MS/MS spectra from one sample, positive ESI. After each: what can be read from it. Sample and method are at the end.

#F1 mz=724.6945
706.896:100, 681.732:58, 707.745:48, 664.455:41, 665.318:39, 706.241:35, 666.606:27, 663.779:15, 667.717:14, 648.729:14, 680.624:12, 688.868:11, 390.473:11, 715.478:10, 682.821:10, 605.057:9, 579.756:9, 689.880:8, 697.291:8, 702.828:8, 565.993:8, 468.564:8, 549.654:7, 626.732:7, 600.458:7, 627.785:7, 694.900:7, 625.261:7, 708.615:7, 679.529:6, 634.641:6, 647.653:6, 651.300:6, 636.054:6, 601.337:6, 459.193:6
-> Ion formula probably C49H90NO2+. Much of the strong signal is not assigned to this ion. It comes off at 75.1 min.

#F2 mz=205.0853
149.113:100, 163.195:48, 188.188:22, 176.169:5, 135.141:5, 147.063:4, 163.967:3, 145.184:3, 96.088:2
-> Ion formula probably C12H13O3+. A better scan would help confirm this. Much of the strong signal is not assigned to this ion. It comes off at 75.2 min.

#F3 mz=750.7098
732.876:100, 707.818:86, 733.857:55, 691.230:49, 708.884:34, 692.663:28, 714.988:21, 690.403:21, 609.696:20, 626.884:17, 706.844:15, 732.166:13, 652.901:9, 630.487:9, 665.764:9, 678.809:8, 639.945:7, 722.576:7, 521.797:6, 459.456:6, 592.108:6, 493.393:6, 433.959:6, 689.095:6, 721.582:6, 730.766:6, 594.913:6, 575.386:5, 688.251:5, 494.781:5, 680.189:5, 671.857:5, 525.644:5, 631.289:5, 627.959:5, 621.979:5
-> Ion formula probably C51H92NO2+. A better scan would help confirm this. It comes off at 75.2 min.

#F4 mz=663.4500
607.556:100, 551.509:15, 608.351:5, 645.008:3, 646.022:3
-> The ion is C42H64O4P+. A better scan would help confirm this. It comes off at 75.3 min.

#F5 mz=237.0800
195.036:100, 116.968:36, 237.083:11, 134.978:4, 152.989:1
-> Likely calcium adduct ion: CaC8H21O3S+. It comes off at 75.3 min.

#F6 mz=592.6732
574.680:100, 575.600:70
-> Ion formula probably C41H86N+. A better scan would help confirm this. It comes off at 75.4 min.

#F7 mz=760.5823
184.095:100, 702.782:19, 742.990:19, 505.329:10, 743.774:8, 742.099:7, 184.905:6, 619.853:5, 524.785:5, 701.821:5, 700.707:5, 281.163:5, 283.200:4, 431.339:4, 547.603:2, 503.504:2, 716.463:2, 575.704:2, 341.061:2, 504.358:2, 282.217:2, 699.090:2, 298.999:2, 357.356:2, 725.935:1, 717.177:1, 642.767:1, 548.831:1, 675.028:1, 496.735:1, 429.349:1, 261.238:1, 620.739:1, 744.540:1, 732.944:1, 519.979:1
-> Ion formula probably C42H83NO8P+. A better scan would help confirm this. It comes off at 75.4 min.

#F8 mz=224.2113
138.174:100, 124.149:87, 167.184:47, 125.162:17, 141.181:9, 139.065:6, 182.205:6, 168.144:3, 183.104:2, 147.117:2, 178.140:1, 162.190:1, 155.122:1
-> The ion is C13H26N3+. A better scan would help confirm this. Much of the strong signal is not assigned to this ion. It comes off at 75.5 min.

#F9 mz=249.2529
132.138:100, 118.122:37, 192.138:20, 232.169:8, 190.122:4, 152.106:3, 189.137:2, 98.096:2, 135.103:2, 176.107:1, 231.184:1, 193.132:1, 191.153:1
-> Small ions: 132.138 C7H18NO+, 118.122 C6H16NO+. Formula: undetermined. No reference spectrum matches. It comes off at 75.6 min.

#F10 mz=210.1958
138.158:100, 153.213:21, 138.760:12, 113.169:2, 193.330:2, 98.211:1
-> The ion is C12H24N3+. A better scan would help confirm this. Much of the strong signal is not assigned to this ion. It comes off at 75.8 min.

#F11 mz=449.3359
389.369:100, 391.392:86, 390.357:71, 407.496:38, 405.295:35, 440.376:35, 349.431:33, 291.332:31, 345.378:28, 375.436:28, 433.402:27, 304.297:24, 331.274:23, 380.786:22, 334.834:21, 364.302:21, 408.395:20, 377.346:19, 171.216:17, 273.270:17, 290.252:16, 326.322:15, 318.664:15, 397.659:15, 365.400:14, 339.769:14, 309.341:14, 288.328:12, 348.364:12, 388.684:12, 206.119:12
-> Ion formula probably C26H45N2O4+. A better scan would help confirm this. Much of the strong signal is not assigned to this ion. It comes off at 75.9 min.

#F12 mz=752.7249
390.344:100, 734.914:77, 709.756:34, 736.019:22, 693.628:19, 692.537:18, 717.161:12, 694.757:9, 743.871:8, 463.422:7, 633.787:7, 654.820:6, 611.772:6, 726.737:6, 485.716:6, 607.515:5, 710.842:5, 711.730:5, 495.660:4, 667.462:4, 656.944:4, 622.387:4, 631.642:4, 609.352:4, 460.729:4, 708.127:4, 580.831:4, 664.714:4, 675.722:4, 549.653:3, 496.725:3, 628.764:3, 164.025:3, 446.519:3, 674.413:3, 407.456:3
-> Ion formula probably C51H94NO2+. Much of the strong signal is not assigned to this ion. It comes off at 76.0 min.

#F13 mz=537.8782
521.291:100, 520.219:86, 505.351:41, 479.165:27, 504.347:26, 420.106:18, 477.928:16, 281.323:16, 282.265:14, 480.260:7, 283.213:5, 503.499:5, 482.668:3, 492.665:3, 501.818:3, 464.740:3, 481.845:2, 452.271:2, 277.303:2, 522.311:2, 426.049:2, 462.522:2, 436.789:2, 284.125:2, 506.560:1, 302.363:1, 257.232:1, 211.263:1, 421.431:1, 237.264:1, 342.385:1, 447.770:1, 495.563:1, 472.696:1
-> Reads as inorganic or metal-containing ion. A better scan would help confirm this. It comes off at 76.2 min.

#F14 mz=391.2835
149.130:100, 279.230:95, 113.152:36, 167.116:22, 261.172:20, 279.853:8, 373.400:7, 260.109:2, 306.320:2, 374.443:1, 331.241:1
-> Ion formula probably C24H39O4+. A better scan would help confirm this. Much of the strong signal is not assigned to this ion. It comes off at 76.2 min.

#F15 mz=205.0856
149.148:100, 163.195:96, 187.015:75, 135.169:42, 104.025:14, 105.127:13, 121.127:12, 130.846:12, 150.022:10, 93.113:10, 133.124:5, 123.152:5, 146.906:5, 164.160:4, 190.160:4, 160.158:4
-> Ion formula probably C12H13O3+. A better scan would help confirm this. Much of the strong signal is not assigned to this ion. It comes off at 76.2 min.

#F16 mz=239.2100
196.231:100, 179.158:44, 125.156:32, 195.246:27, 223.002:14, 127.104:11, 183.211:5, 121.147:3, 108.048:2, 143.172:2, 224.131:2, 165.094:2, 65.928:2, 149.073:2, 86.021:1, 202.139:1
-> The ion is C14H27N2O+. A better scan would help confirm this. Much of the strong signal is not assigned to this ion. It comes off at 76.2 min.

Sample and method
Organism: Homo sapiens
MS platform: LTQ Orbitrap Velos
Run details: time: 36 h; treatment: icMERS-CoV infection; material: primary human airway epithelial cells; method: lipidomics LC-MS/MS positive mode, HSS T3 column, LTQ Orbitrap Velos
Dataset: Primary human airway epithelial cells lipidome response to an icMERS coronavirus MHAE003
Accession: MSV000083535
